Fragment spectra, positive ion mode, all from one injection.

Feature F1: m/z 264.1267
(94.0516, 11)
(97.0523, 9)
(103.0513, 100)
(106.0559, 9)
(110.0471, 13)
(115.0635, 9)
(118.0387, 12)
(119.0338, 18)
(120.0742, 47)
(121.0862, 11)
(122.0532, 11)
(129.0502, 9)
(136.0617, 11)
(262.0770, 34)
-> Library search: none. No formula scored well. By mass alone: 121.0862 C5H13O3+. Retention time: 8.2 min.

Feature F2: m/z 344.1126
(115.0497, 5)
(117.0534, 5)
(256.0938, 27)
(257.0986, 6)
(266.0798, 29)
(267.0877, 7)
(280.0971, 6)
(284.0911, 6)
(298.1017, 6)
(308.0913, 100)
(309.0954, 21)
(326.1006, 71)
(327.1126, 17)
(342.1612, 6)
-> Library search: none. No formula scored well. Losses from the precursor: H2O to 326.1006, 2 H2O to 308.0913. By mass alone: 115.0497 C4H7N2O2+. Retention time: 8.2 min.

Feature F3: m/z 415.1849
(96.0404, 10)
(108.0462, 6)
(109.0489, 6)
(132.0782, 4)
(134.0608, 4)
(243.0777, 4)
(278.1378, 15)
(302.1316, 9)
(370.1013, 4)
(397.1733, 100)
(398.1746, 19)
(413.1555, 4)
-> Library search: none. No formula scored well. Losses from the precursor: H2O to 397.1733. By mass alone: 109.0489 C3H9O4+. Retention time: 8.3 min.

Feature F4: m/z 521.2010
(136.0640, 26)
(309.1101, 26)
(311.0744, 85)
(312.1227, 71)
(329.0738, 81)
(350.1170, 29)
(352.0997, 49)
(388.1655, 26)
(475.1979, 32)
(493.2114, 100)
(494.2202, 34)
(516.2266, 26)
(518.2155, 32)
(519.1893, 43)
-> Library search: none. No formula scored well. Losses from the precursor: CH2O2 to 475.1979. Retention time: 8.3 min.

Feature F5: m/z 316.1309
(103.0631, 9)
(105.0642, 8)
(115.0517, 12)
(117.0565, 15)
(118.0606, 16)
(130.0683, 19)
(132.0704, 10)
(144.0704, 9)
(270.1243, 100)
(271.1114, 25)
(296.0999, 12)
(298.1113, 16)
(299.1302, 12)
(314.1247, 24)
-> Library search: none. Tentative formulas, best first: C14H23NO5P+ (46% of fragment height). Losses from the precursor: CH2O2 to 270.1243. Retention time: 8.3 min.

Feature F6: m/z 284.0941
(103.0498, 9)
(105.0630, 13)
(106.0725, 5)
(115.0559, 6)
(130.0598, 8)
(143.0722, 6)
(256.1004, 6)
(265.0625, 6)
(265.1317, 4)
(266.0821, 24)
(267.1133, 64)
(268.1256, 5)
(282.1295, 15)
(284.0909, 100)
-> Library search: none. No formula scored well. Losses from the precursor: H2O to 266.0821. By mass alone: 103.0498 C3H7N2O2+. Retention time: 8.3 min.

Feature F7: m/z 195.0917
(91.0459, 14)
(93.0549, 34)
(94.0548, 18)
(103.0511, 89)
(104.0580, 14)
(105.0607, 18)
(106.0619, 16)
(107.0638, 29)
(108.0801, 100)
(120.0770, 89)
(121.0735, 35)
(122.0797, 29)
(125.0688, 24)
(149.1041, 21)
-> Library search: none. No formula scored well. Retention time: 8.4 min.

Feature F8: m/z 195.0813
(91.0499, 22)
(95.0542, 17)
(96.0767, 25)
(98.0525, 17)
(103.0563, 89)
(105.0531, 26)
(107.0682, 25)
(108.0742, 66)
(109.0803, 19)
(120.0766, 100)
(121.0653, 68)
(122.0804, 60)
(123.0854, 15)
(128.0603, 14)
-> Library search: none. No formula scored well. Retention time: 8.4 min.

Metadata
Organism or sample type: Niallia circulans
Mass spectrometer: micrOTOF-Q II
Preparation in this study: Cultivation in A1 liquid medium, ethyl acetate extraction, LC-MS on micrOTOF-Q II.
Extract: ethyl acetate
Material: culture extract
Medium: A1 liquid medium
Project: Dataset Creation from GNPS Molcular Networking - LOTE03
